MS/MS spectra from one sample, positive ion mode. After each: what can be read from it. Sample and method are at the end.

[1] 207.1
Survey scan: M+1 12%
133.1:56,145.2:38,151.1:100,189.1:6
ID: Composition C11H15N2O2+; not identified further. Another ion of the same compound would help confirm this. RT 14.3 min. CE 35.

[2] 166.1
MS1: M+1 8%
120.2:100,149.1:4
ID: Composition C9H12NO2+; not identified further. A better scan would help confirm this. RT 14.3 min. CE 35.

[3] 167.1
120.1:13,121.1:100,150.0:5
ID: Tentative composition C9H12NO2+. What was isolated is the M+1 isotope of that ion. RT 14.3 min. CE 35.

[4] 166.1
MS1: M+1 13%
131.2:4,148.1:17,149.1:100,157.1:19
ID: Tentative composition C9H12NO2+. A better scan would help confirm this. RT 14.4 min. CE 35.

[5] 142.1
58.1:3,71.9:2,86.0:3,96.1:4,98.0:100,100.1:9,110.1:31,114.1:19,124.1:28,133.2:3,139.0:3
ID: Tentative composition C6H12N3O+. A better scan would help confirm this. RT 13.9 min. CE 35.

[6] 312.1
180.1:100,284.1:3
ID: Tentative composition C12H18N5O5+. A better scan would help confirm this. RT 14.5 min. CE 35.
Structure candidates for C12H17N5O5 [M+H]+, most likely first: 26% N2,N2-Dimethylguanosine, CN(C)c1nc2c(ncn2C2OC(CO)C(O)C2O)c(=O)[nH]1; 4% OCCNc1ncnc2c1ncn2C1OC(CO)C(O)C1O; 3% CCNc1nc2c(ncn2C2OC(CO)C(O)C2O)c(=O)[nH]1; 67% not listed

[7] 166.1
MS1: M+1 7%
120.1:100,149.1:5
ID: Tentative composition C9H12NO2+. A better scan would help confirm this. RT 14.2 min. CE 35.

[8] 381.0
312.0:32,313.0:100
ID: Reads as inorganic or metal-containing ion. RT 14.1 min. CE 35.

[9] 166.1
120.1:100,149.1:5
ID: Composition C9H12NO2+; not identified further. A better scan would help confirm this. RT 14.2 min. CE 35.

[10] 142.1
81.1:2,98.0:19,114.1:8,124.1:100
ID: Composition C6H12N3O+; not identified further. A better scan would help confirm this. RT 15.2 min. CE 35.

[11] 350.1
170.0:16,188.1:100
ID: Tentative composition C13H20NO8S+. A better scan would help confirm this. RT 13.3 min. CE 35.

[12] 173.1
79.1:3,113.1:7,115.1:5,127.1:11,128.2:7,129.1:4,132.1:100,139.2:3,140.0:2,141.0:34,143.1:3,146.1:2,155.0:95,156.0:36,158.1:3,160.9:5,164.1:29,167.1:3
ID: Tentative composition C8H17N2O2+. Another ion of the same compound would help confirm this. RT 12.3 min. CE 35.

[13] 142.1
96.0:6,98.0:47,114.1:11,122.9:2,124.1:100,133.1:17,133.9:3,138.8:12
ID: Tentative composition C6H12N3O+. RT 14.7 min. CE 35.
Structure candidates for C6H11N3O [M+H]+, most likely first: 10% Histidinol, NC(CO)Cc1c[nH]cn1; 6% Cc1nn(C)c(CO)c1N (in silico); 84% not listed

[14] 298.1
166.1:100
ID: Tentative composition C11H16N5O5+. A better scan would help confirm this. RT 13.3 min. CE 35.

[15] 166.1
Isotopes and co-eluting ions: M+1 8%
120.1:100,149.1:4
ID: Composition C9H12NO2+; not identified further. A better scan would help confirm this. RT 14.3 min. CE 35.

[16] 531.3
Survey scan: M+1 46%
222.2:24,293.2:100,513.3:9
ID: Tentatively Kukoamine A, O=C(CCc1ccc(O)c(O)c1)NCCCNCCCCNCCCNC(=O)CCc1ccc(O)c(O)c1 (C28H42N4O6, [M+H]+). A better scan would help confirm this. RT 14.6 min. CE 35.
Structure candidates for C28H42N4O6 [M+H]+, most likely first: 58% Kukoamine A, O=C(CCc1ccc(O)c(O)c1)NCCCNCCCCNCCCNC(=O)CCc1ccc(O)c(O)c1; 3% Kukoamine B, NCCCN(CCCCNCCCNC(=O)CCc1ccc(O)c(O)c1)C(=O)CCc1ccc(O)c(O)c1; 3% Kukoamine C, NCCCN(CCCCN(CCCN)C(=O)CCc1ccc(O)c(O)c1)C(=O)CCc1ccc(O)c(O)c1; 36% not listed

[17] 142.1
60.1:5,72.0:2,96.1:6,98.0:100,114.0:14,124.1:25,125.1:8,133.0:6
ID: Composition C6H12N3O+; not identified further. A better scan would help confirm this. RT 12.8 min. CE 35.

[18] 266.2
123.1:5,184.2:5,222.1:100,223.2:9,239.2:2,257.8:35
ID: Reads as multiply charged ion. Another ion of the same compound would help confirm this. RT 14.6 min. CE 35.

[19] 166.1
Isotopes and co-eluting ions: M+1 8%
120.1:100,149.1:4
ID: Tentative composition C9H12NO2+. A better scan would help confirm this. RT 14.2 min. CE 35.

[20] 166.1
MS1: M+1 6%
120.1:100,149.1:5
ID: Tentative composition C9H12NO2+. A better scan would help confirm this. RT 14.4 min. CE 35.

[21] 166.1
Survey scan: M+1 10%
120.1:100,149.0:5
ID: Tentative composition C9H12NO2+. A better scan would help confirm this. RT 14.2 min. CE 35.

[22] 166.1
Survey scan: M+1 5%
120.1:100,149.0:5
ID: Composition C9H12NO2+; not identified further. A better scan would help confirm this. RT 14.4 min. CE 35.

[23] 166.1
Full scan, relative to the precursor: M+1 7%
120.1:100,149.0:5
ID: Tentative composition C9H12NO2+. A better scan would help confirm this. RT 14.3 min. CE 35.

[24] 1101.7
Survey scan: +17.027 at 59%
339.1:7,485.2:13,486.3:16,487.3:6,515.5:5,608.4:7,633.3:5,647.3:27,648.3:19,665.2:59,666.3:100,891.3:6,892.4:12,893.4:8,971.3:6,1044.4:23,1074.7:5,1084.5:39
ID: Tentatively Aureobasidin A, CCC(C)C1NC(=O)C2CCCN2C(=O)C(Cc2ccccc2)N(C)C(=O)C(Cc2ccccc2)NC(=O)C(C(C)C)N(C)C(=O)C(C(C)CC)OC(=O)C(C(C)(C)O)N(C)C(=O)C(CC(C)C)NC(=O)C(C(C)C)N(C)C1=O or a related isomer (C60H92N8O11, [M+H]+). RT 13.8 min. CE 35.
Structure candidates for C60H92N8O11 [M+H]+, most likely first: 56% Aureobasidin A, CCC(C)C1NC(=O)C2CCCN2C(=O)C(Cc2ccccc2)N(C)C(=O)C(Cc2ccccc2)NC(=O)C(C(C)C)N(C)C(=O)C(C(C)CC)OC(=O)C(C(C)(C)O)N(C)C(=O)C(CC(C)C)NC(=O)C(C(C)C)N(C)C1=O; 44% not listed

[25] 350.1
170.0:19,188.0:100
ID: Tentative composition C13H20NO8S+. A better scan would help confirm this. RT 13.4 min. CE 35.

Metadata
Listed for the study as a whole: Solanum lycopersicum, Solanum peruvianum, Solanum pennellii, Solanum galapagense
Instrument: LTQ-FT (Thermo Fisher Scientific)
Sample metadata: cultivar: LA3858; organism: Solanum peruvianum; tissue: fruit
Title: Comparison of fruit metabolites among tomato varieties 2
